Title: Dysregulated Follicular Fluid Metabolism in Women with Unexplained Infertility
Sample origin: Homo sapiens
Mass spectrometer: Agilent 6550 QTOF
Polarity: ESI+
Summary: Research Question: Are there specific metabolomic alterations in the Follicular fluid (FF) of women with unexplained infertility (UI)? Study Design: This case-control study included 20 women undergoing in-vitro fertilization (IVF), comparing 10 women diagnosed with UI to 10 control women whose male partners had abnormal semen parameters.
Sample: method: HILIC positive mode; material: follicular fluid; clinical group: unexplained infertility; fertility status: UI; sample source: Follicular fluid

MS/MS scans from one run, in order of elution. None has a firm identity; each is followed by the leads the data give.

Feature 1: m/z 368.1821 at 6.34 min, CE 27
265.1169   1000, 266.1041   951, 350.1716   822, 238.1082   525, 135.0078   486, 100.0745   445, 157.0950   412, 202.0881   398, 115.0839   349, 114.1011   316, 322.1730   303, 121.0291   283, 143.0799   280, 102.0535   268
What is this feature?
Mass differences fit H2O to 350.1716. Small ions: 157.0950 C7H13N2O2+, 143.0799 C6H11N2O2+, 114.1011 C5H12N3+, 102.0535 C4H8NO2+, 100.0745 C5H10NO+. No formula scored well. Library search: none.

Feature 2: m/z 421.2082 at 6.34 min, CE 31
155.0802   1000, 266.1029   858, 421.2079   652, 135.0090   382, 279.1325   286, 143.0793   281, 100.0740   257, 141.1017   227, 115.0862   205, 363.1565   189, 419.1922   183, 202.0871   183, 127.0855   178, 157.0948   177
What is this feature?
Small ions: 155.0802 C7H11N2O2+, 127.0855 C6H11N2O+. No formula scored well. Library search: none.

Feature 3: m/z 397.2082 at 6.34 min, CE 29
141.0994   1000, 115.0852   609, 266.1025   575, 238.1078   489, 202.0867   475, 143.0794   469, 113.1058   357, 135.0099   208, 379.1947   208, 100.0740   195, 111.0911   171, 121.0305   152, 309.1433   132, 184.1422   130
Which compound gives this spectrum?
Small ions: 115.0852 C5H11N2O+, 113.1058 C6H13N2+. No formula scored well. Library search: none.

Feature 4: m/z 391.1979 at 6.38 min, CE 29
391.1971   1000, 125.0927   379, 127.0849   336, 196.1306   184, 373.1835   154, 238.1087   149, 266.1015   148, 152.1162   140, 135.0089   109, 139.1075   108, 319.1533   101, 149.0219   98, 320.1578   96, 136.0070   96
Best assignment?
Small ions: 152.1162 C8H14N3+, 127.0849 C6H11N2O+. No formula scored well. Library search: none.

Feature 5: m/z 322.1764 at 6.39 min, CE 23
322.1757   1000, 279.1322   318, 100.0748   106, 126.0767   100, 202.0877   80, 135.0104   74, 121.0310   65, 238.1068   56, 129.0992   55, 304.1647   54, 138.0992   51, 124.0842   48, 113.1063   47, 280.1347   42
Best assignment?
Mass differences fit H2O to 304.1647. Small ions: 113.1063 C6H13N2+, 100.0748 C5H10NO+. No formula scored well. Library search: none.

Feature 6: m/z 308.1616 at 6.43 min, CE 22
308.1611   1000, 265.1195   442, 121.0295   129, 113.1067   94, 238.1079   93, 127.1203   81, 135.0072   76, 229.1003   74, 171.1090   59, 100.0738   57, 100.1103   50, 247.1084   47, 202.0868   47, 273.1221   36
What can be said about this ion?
Ranked ion formulas (unconfirmed): C12H26N3O4S+ (score 0.12, explains 34%). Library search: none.

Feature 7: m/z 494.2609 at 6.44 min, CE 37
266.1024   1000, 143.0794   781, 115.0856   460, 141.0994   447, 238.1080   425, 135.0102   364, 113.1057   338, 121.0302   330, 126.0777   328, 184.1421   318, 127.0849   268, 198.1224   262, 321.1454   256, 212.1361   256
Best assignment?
Small ions: 127.0849 C6H11N2O+, 115.0856 C5H11N2O+, 113.1057 C6H13N2+. No formula scored well. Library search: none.

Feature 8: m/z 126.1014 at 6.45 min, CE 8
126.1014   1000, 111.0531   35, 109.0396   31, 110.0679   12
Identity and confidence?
Ion formula C6H12N3+; adduct and structure open. This scan alone may not settle the call.

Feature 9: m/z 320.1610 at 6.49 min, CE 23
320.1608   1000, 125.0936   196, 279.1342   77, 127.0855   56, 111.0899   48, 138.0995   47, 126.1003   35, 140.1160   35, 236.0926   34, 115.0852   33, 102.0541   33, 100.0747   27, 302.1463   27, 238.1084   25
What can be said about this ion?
Small ions: 127.0855 C6H11N2O+, 115.0852 C5H11N2O+, 102.0541 C4H8NO2+, 100.0747 C5H10NO+. Ranked ion formulas (unconfirmed): C13H26N3O4S+ (score 0.09, explains 52%). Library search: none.

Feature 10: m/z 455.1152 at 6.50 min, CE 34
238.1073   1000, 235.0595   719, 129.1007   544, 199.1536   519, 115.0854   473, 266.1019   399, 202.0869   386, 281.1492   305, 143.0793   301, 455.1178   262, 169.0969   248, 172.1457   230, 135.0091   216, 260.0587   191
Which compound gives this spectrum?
Small ions: 129.1007 C6H13N2O+, 115.0854 C5H11N2O+. Ranked ion formulas (unconfirmed): C13H23N6O10S+ (score 0.18, explains 71%). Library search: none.

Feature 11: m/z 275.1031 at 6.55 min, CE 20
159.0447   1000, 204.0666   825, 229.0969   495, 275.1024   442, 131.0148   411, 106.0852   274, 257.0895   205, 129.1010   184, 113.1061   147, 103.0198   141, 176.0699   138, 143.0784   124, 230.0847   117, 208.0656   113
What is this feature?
Mass differences fit CH2O2 to 229.0969. Small ions: 129.1010 C6H13N2O+, 113.1061 C6H13N2+, 106.0852 C4H12NO2+. No formula scored well. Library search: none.

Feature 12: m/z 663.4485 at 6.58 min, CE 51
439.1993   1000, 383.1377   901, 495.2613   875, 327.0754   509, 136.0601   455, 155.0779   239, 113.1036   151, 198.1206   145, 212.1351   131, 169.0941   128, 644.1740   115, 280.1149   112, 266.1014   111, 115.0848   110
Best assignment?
Ion formula C42H64O4P+; adduct and structure open.

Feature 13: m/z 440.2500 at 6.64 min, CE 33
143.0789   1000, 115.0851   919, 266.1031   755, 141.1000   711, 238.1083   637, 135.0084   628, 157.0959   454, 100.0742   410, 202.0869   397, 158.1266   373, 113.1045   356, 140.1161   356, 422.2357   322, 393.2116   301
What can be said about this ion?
Small ions: 158.1266 C7H16N3O+, 115.0851 C5H11N2O+, 100.0742 C5H10NO+. No formula scored well. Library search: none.

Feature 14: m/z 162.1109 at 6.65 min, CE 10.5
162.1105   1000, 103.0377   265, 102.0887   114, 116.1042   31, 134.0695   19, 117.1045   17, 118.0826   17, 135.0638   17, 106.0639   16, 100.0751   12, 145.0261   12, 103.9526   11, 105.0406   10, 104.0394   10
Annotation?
Ion formula C7H16NO3+; adduct and structure open. Likely class: Organonitrogen compounds. This scan alone may not settle the call.
Peak assignments: m/z 100.0751 C5H10NO+ (loss of C2H6O2) | m/z 103.0377 C4H7O3+ (loss of C3H9N) | m/z 162.1105 precursor

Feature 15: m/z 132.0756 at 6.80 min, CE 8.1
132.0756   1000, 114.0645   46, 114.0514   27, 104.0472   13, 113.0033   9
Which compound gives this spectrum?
Ion formula probably C4H10N3O2+.

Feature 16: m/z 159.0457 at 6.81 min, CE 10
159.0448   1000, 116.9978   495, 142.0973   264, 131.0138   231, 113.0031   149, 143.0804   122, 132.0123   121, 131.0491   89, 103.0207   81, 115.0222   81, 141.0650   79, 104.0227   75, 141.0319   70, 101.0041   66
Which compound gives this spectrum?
Mass differences fit C2H4 to 131.0138, C3H6 to 116.9978, C2H6O to 113.0031. No formula scored well. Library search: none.

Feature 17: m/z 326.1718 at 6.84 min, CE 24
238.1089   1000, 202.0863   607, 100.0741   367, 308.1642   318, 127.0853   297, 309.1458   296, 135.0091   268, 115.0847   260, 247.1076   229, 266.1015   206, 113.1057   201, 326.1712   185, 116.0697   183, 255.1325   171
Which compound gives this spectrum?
Small ions: 127.0853 C6H11N2O+, 116.0697 C5H10NO2+, 113.1057 C6H13N2+, 100.0741 C5H10NO+. No formula scored well. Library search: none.

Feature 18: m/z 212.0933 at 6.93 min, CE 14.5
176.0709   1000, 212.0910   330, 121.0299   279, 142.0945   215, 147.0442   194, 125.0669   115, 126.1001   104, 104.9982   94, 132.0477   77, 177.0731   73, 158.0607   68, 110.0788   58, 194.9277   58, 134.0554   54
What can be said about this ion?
Mass differences fit 2 H2O to 176.0709, C3H9NO2 to 121.0299. No formula scored well. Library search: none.

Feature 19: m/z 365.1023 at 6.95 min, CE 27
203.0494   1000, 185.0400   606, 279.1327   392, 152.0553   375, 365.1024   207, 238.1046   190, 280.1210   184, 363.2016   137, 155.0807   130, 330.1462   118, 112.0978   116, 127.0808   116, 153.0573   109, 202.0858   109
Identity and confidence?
Ion formula probably C12H22NaO11+.

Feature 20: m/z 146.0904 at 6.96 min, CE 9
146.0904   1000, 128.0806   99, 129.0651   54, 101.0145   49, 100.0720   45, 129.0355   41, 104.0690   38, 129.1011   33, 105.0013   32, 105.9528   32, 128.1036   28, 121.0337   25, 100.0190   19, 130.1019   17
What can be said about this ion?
Mass differences fit H2O to 128.0806. Small ions: 128.0806 C5H10N3O+, 104.0690 C4H10NO2+. No formula scored well. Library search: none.

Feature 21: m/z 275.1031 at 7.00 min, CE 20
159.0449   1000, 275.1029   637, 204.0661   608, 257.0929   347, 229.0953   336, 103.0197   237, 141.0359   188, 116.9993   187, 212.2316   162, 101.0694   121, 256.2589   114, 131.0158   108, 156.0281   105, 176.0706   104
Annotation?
Mass differences fit H2O to 257.0929. Small ions: 101.0694 C4H9N2O+. No formula scored well. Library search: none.

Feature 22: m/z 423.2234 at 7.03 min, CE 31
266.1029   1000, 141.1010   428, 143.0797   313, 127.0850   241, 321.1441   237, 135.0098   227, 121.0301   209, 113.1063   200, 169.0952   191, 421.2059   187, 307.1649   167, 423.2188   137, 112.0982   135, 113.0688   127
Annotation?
Small ions: 169.0952 C8H13N2O2+, 143.0797 C6H11N2O2+, 141.1010 C7H13N2O+, 127.0850 C6H11N2O+, 113.1063 C6H13N2+. No formula scored well. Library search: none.

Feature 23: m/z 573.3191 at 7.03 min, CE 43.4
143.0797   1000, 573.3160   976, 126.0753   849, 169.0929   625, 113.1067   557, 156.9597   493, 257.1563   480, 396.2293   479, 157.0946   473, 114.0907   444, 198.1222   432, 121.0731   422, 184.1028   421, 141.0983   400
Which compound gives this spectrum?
Small ions: 143.0797 C6H11N2O2+. No formula scored well. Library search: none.

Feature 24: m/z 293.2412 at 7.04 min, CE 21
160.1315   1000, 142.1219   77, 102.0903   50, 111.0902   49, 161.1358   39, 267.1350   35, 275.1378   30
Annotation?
Tentatively Edetol, CC(O)CN(CCN(CC(C)O)CC(C)O)CC(C)O (C14H32N2O4, [M+H]+). Likely class: Organonitrogen compounds.
Peak assignments: m/z 102.0903 C5H12NO+ (loss of C9H21NO3) | m/z 111.0902 C6H11N2+ (loss of C8H22O4) | m/z 142.1219 C8H16NO+ (loss of C6H17NO3) | m/z 160.1315 C8H18NO2+ (loss of C6H15NO2)
Structure candidates for C14H32N2O4 [M+H]+, most likely first: Edetol, CC(O)CN(CCN(CC(C)O)CC(C)O)CC(C)O (0.52) | none of these (0.48)

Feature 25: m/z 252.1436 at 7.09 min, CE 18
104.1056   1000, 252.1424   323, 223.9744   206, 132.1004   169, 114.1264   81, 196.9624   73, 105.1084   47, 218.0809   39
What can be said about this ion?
Small ions: 132.1004 C6H14NO2+, 114.1264 C7H16N+, 104.1056 C5H14NO+. No formula scored well. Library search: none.

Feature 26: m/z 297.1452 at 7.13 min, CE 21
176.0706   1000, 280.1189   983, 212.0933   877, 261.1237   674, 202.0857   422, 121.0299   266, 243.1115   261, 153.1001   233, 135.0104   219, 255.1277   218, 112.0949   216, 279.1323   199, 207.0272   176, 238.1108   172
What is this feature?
Mass differences fit NH3 to 280.1189, 2 H2O to 261.1237. No formula scored well. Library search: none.

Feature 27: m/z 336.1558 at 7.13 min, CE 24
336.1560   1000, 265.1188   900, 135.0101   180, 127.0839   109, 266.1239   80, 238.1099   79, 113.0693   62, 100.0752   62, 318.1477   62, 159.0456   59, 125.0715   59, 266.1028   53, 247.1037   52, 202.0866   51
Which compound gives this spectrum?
Small ions: 113.0693 C5H9N2O+. Ranked ion formulas (unconfirmed): C15H23N5O2P+ (score 0.09, explains 47%). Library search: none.

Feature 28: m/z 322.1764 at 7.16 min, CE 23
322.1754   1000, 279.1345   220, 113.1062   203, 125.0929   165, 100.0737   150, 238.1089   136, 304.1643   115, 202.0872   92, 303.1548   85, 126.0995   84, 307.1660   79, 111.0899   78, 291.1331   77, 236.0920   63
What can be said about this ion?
Mass differences fit H2O to 304.1643, CH5N to 291.1331. Small ions: 113.1062 C6H13N2+. Ranked ion formulas (unconfirmed): C13H28N3O4S+ (score 0.15, explains 36%). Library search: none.

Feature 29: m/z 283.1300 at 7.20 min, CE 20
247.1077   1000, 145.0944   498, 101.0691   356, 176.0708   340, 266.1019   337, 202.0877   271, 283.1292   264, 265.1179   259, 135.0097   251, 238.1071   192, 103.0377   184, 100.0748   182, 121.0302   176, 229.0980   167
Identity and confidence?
C10H23N2O5S+; most likely C10H22N2O5S as [M+H]+. No structure assigned.
Peak assignments: m/z 100.0748 C5H10NO+ (loss of C5H13NO4S) | m/z 101.0691 C4H9N2O+ (loss of C6H14O4S) | m/z 103.0377 C4H7O3+ (loss of C6H16N2O2S) | m/z 121.0302 C4H9O2S+ (loss of C6H14N2O3) | m/z 135.0097 C4H7O3S+ (loss of C6H16N2O2) | m/z 202.0877 C9H16NO2S+ (loss of CH7NO3) | m/z 229.0980 C10H17N2O2S+ (loss of 3 H2O) | m/z 247.1077 C10H19N2O3S+ (loss of 2 H2O) | m/z 265.1179 C10H21N2O4S+ (loss of H2O) | m/z 266.1019 C10H20NO5S+ (loss of NH3) | m/z 283.1292 precursor
